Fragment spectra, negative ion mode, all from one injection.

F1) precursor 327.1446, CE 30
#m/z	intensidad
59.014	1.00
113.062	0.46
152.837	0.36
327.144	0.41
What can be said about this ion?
Ion formula probably C16H23O7-. (p = 0.75) The spectrum may be mixed. Retention 12.8 min.
Assigned peaks: m/z 59.014 C2H3O2- | m/z 327.144 precursor

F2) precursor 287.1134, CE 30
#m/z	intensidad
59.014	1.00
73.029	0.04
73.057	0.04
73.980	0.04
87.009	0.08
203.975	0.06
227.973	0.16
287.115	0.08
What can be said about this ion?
Ion formula probably C13H19O7-. (p = 0.56) The spectrum may be mixed. Retention 12.7 min.
Assigned peaks: m/z 59.014 C2H3O2- | m/z 73.029 C3H5O2- | m/z 87.009 C3H3O3- | m/z 287.115 precursor

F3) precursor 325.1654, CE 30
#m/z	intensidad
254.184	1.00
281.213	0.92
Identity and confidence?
Ion formula probably C17H25O6-. This scan alone may not settle the call. The spectrum may be mixed. Retention 12.8 min.

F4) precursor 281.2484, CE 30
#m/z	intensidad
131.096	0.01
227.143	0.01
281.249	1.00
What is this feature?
Ion formula probably C18H33O2-. This scan alone may not settle the call. Retention 12.7 min.

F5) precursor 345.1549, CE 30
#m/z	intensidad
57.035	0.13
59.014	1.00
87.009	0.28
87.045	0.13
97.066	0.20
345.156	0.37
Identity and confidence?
Ion formula probably C16H25O8-. (p = 0.81) The spectrum may be mixed. Retention 12.7 min.
Assigned peaks: m/z 57.035 C3H5O- | m/z 59.014 C2H3O2- | m/z 87.009 C3H3O3- | m/z 87.045 C4H7O2- | m/z 97.066 C6H9O- | m/z 345.156 precursor

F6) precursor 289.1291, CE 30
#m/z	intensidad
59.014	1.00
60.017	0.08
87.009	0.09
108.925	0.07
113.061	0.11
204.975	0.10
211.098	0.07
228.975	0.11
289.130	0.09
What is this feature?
The ion is C13H21O7-. This scan alone may not settle the call. (p = 0.90) The spectrum may be mixed. Retention 12.7 min.
Assigned peaks: m/z 59.014 C2H3O2- | m/z 87.009 C3H3O3- | m/z 113.061 C6H9O2- | m/z 211.098 C11H15O4- | m/z 289.130 precursor

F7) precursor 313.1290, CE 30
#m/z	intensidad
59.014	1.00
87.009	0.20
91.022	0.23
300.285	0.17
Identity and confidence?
Ion formula probably C15H21O7-. This scan alone may not settle the call. (p = 0.85) The spectrum may be mixed. Retention 12.8 min.
Assigned peaks: m/z 59.014 C2H3O2- | m/z 87.009 C3H3O3-

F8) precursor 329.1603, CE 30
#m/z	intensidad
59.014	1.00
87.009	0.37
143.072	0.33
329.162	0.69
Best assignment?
The ion is C16H25O7-. This scan alone may not settle the call. (p = 0.94) The spectrum may be mixed. Retention 12.7 min.
Assigned peaks: m/z 59.014 C2H3O2- | m/z 87.009 C3H3O3- | m/z 143.072 C7H11O3- | m/z 329.162 precursor

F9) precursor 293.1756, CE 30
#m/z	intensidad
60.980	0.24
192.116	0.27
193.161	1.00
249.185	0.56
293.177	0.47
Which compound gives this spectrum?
Likely formula C17H26O4 ([M-H]-, ion C17H25O4-). (p = 0.72). Retention 12.7 min.
Assigned peaks: m/z 192.116 C12H16O2-• | m/z 193.161 C13H21O- | m/z 249.185 C16H25O2- | m/z 293.177 precursor
Structure candidates for C17H26O4 [M-H]-, most likely first: 0.09 CC(C(=O)O)C(=O)OC1(C(C)C)C2CC3CC(C2)CC1C3 | 0.04 CC(C(=O)O)C(=O)OC1(C(C)C)CC2CC1C1CCCC21 | 0.87 not listed

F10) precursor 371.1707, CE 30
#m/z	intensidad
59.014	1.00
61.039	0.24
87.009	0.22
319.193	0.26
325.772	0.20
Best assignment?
Ion formula probably C18H27O8-. (p = 0.87) The spectrum may be mixed. Retention 12.7 min.
Assigned peaks: m/z 59.014 C2H3O2- | m/z 87.009 C3H3O3-

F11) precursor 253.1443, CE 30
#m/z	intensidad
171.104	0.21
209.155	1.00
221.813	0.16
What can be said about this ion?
Likely formula C14H22O4 ([M-H]-, ion C14H21O4-). (p = 0.78) The spectrum may be mixed. Retention 12.8 min.
Assigned peaks: m/z 209.155 C13H21O2-
Structure candidates for C14H22O4 [M-H]-, most likely first: 0.26 C=C1C(=O)OC(CCCCCCCC)C1C(=O)O | 0.04 4-methyl-2-octyl-5-oxo-2H-furan-3-carboxylic acid, CCCCCCCCC1OC(=O)C(C)=C1C(=O)O | 0.70 not listed

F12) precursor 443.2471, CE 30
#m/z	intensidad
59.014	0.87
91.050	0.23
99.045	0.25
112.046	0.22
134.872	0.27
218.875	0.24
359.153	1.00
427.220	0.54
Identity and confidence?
No confident formula. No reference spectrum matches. The spectrum may be mixed. Retention 12.8 min.

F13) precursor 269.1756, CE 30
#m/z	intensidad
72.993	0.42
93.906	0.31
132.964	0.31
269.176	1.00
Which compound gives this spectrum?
The ion is C15H25O4-. The spectrum may be mixed. Retention 12.8 min.

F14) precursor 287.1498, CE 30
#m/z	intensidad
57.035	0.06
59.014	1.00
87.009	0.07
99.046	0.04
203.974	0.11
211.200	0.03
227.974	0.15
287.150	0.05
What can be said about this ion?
Ion formula probably C14H23O6-. (p = 0.57) The spectrum may be mixed. Retention 12.7 min.
Assigned peaks: m/z 57.035 C3H5O- | m/z 59.014 C2H3O2- | m/z 87.009 C3H3O3- | m/z 287.150 precursor

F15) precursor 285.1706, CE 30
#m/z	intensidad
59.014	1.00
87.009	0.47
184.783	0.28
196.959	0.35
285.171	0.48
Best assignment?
Ion formula probably C15H25O5-. (p = 0.88) The spectrum may be mixed. Retention 12.8 min.
Assigned peaks: m/z 59.014 C2H3O2- | m/z 87.009 C3H3O3- | m/z 285.171 precursor

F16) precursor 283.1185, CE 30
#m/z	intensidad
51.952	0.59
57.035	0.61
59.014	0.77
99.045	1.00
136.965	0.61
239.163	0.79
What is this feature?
Ion formula probably C14H19O6-. (p = 0.59) The spectrum may be mixed. Retention 12.8 min.
Assigned peaks: m/z 57.035 C3H5O- | m/z 59.014 C2H3O2- | m/z 99.045 C5H7O2-

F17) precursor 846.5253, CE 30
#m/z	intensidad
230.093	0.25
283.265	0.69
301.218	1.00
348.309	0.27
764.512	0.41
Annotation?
Ion formula probably C45H78NNaO10P-. Another ion of the same compound would help confirm this. Retention 12.8 min.

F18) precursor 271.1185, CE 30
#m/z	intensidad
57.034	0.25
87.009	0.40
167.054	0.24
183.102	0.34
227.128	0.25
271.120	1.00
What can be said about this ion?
Ion formula probably C13H19O6-. Retention 12.8 min.

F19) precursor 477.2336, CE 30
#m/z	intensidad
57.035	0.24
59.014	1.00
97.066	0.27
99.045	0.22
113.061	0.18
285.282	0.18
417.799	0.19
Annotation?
Ion formula probably C22H37O11-. (p = 0.68) The spectrum may be mixed. Retention 12.7 min.
Assigned peaks: m/z 57.035 C3H5O- | m/z 59.014 C2H3O2- | m/z 97.066 C6H9O- | m/z 99.045 C5H7O2- | m/z 113.061 C6H9O2-

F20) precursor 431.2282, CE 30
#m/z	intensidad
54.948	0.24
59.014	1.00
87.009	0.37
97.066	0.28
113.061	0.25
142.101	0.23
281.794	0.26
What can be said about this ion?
Ion formula probably C21H35O9-. (p = 0.87). Retention 12.7 min.
Assigned peaks: m/z 59.014 C2H3O2- | m/z 87.009 C3H3O3- | m/z 97.066 C6H9O- | m/z 113.061 C6H9O2-

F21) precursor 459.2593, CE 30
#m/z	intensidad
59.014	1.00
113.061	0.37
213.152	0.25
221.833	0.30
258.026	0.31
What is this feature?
Ion formula probably C23H39O9-. (p = 0.54) The spectrum may be mixed. Retention 12.7 min.
Assigned peaks: m/z 59.014 C2H3O2- | m/z 113.061 C6H9O2-

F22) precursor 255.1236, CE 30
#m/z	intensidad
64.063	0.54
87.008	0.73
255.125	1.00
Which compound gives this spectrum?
The ion is C13H19O5-. This scan alone may not settle the call. (p = 0.93) The spectrum may be mixed. Retention 12.7 min.
Assigned peaks: m/z 87.008 C3H3O3- | m/z 255.125 precursor
Structure candidates for C13H20O5 [M-H]-, most likely first: 0.04 Tricladic acid A, C=C(C(=O)O)C(=CCCCCCC(C)O)C(=O)O | 0.04 Tricladic acid C, C=C(C(=O)O)C(=CCCCCCCCO)C(=O)O | 0.04 Tricladic acid B, C=C(C(=O)O)C(=CCCCCC(O)CC)C(=O)O | 0.88 not listed

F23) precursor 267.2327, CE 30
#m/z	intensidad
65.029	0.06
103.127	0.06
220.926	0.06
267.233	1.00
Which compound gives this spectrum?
Ion formula probably C17H31O2-. This scan alone may not settle the call. Retention 12.7 min.

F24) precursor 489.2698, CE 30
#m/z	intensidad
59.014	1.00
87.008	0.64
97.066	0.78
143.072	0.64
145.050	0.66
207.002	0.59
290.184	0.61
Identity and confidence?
Ion formula probably C24H41O10-. This scan alone may not settle the call. (p = 0.75) The spectrum may be mixed. Retention 12.7 min.
Assigned peaks: m/z 59.014 C2H3O2- | m/z 87.008 C3H3O3- | m/z 97.066 C6H9O- | m/z 145.050 C6H9O4-

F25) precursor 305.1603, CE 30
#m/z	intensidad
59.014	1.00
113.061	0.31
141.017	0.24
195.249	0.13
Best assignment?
The ion is C14H25O7-. This scan alone may not settle the call. (p = 0.95). Retention 12.7 min.
Assigned peaks: m/z 59.014 C2H3O2- | m/z 113.061 C6H9O2-

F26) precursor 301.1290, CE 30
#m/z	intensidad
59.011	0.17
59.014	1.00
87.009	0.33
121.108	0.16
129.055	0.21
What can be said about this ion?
Ion formula probably C14H21O7-. (p = 0.65) The spectrum may be mixed. Retention 12.7 min.
Assigned peaks: m/z 59.014 C2H3O2- | m/z 87.009 C3H3O3- | m/z 129.055 C6H9O3-

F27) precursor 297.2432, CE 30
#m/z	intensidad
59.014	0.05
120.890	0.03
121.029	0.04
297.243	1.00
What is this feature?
The ion is C18H33O3-. Retention 12.7 min.

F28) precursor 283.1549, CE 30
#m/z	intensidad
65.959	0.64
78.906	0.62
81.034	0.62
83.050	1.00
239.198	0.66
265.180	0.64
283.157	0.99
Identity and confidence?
Ion formula probably C15H23O5-. The spectrum may be mixed. Retention 12.7 min.

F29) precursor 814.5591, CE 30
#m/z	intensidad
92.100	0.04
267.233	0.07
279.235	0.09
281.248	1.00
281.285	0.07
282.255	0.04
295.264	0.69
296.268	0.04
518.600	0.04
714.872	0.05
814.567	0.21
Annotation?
Tentatively the lipid PS 38:2 (C44H82NO10P, [M-H]-). (p = 0.63). Retention 12.8 min.
Assigned peaks: m/z 267.233 C17H31O2- | m/z 281.248 C18H33O2- | m/z 281.285 C19H37O- | m/z 295.264 C19H35O2- | m/z 814.567 precursor

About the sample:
Mass spectrometer: Thermo Orbitrap ID-X Tribrid
Sample: method: negative mode lipidomics, C18; run type: pooled QC; chromatography: Reversed phase; Thermo Accucore Vanquish C18+ UHPLC (100 x 2.1mm, 1.5um); material: Worms
Study: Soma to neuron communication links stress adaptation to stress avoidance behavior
